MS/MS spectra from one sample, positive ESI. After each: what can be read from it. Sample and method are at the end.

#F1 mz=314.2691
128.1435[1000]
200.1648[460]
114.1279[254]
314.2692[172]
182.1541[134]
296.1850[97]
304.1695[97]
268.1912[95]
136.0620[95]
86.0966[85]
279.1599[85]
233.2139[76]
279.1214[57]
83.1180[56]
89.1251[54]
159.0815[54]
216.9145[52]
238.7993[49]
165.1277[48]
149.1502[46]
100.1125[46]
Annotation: Likely formula C18H35NO3 ([M+H]+, ion C18H36NO3+). Confidence 0.72. RT 891 s.
Peak assignments: 314.2692 C18H36NO3+ precursor | 200.1648 C11H22NO2+ (C7H14O lost) | 182.1541 C11H20NO+ (C7H16O2 lost) | 165.1277 C11H17O+ (C7H19NO2 lost) | 128.1435 C8H18N+ (C10H18O3 lost) | 114.1279 C7H16N+ | 100.1125 C6H14N+ | 86.0966 C5H12N+

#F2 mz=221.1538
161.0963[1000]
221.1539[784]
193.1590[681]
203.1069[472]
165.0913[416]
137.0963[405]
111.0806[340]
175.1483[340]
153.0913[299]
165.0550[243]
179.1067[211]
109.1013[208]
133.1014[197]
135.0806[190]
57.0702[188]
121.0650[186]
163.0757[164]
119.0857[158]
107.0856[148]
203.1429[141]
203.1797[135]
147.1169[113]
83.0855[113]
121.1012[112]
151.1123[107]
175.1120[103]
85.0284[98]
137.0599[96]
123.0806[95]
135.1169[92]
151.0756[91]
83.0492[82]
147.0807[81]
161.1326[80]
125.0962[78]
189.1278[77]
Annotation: Likely formula C14H20O2 ([M+H]+, ion C14H21O2+). Confidence 0.77. RT 893 s.
Peak assignments: 221.1539 C14H21O2+ precursor | 203.1429 C14H19O+ (H2O lost) | 193.1590 C13H21O+ (CO lost) | 189.1278 C13H17O+ (CH4O lost) | 179.1067 C11H15O2+ (C3H6 lost) | 175.1483 C13H19+ (CH2O2 lost) | 175.1120 C12H15O+ (C2H6O lost) | 165.0913 C10H13O2+ (C4H8 lost) | 163.0757 C10H11O2+ (C4H10 lost) | 161.1326 C12H17+ (C2H4O2 lost) | 161.0963 C11H13O+ (C3H8O lost) | 153.0913 C9H13O2+ (C5H8 lost) | 151.1123 C10H15O+ (C4H6O lost) | 151.0756 C9H11O2+ (C5H10 lost) | 147.1169 C11H15+ (C3H6O2 lost) | 147.0807 C10H11O+ (C4H10O lost) | 137.0963 C9H13O+ (C5H8O lost) | 137.0599 C8H9O2+ (C6H12 lost) | 135.1169 C10H15+ (C4H6O2 lost) | 135.0806 C9H11O+ (C5H10O lost) | 133.1014 C10H13+ (C4H8O2 lost) | 125.0962 C8H13O+ (C6H8O lost) | 123.0806 C8H11O+ (C6H10O lost) | 121.0650 C8H9O+ (C6H12O lost) | 119.0857 C9H11+ (C5H10O2 lost) | 111.0806 C7H11O+ (C7H10O lost) | 109.1013 C8H13+ (C6H8O2 lost) | 107.0856 C8H11+ (C6H10O2 lost) | 85.0284 C4H5O2+ (C10H16 lost) | 83.0855 C6H11+ (C8H10O2 lost) | 83.0492 C5H7O+ (C9H14O lost) | 57.0702 C4H9+ (C10H12O2 lost)
Structure candidates for C14H20O2 [M+H]+, most likely first: 2,6-Di-tert-butyl-1,4-benzoquinone, CC(C)(C)C1=CC(=O)C=C(C(C)(C)C)C1=O: 16% | 3,5-Di-tert-butyl-o-benzoquinone, CC(C)(C)C1=CC(=O)C(=O)C(C(C)(C)C)=C1: 7% | CC(C)(C)C1=CC(=O)C(C(C)(C)C)=CC1=O: 5% | something else: 72%

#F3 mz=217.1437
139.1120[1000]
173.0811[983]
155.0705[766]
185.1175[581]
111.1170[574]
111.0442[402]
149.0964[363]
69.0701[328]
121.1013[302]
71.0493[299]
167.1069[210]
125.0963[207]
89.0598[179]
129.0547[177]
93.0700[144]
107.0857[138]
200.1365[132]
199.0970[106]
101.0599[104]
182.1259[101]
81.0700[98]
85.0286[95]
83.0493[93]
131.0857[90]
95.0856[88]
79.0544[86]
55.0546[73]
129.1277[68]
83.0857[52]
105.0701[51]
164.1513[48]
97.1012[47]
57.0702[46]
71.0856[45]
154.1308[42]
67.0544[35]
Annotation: Tentatively 10-Methoxy-10-oxodecanoic acid, COC(=O)CCCCCCCCC(=O)O or a related isomer (C11H20O4, [M+H]+). Confidence 0.68. RT 894 s.
Peak assignments: 185.1175 C10H17O3+ (CH4O lost) | 173.0811 C8H13O4+ (C3H8 lost) | 167.1069 C10H15O2+ (CH6O2 lost) | 155.0705 C8H11O3+ (C3H10O lost) | 149.0964 C10H13O+ (CH8O3 lost) | 139.1120 C9H15O+ (C2H6O3 lost) | 131.0857 C10H11+ (CH10O4 lost) | 129.1277 C8H17O+ (C3H4O3 lost) | 129.0547 C6H9O3+ (C5H12O lost) | 125.0963 C8H13O+ (C3H8O3 lost) | 111.1170 C8H15+ (C3H6O4 lost) | 111.0442 C6H7O2+ (C5H14O2 lost) | 107.0857 C8H11+ (C3H10O4 lost) | 105.0701 C8H9+ (C3H12O4 lost) | 101.0599 C5H9O2+ (C6H12O2 lost) | 97.1012 C7H13+ (C4H8O4 lost) | 95.0856 C7H11+ (C4H10O4 lost) | 93.0700 C7H9+ (C4H12O4 lost) | 89.0598 C4H9O2+ (C7H12O2 lost) | 85.0286 C4H5O2+ (C7H16O2 lost) | 83.0857 C6H11+ (C5H10O4 lost) | 83.0493 C5H7O+ (C6H14O3 lost) | 81.0700 C6H9+ (C5H12O4 lost) | 79.0544 C6H7+ (C5H14O4 lost) | 71.0856 C5H11+ (C6H10O4 lost) | 71.0493 C4H7O+ (C7H14O3 lost) | 69.0701 C5H9+ (C6H12O4 lost) | 57.0702 C4H9+ (C7H12O4 lost) | 55.0546 C4H7+ (C7H14O4 lost)
Structure candidates for C11H20O4 [M+H]+, most likely first: 10-Methoxy-10-oxodecanoic acid, COC(=O)CCCCCCCCC(=O)O: 12% | Undecanedioic acid, O=C(O)CCCCCCCCCC(=O)O: 5% | something else: 83%

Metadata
Listed for the study as a whole: Synechococcus, environmental samples
Instrument: Q Exactive HF
Preparation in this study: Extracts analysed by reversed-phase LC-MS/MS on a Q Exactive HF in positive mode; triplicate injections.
Method: positive mode LC-MS/MS, Q Exactive HF
Material: algae extract
Study: DOM Interlab-LCMS 2021 - Lab24
Tags: InterLab Study, DOM
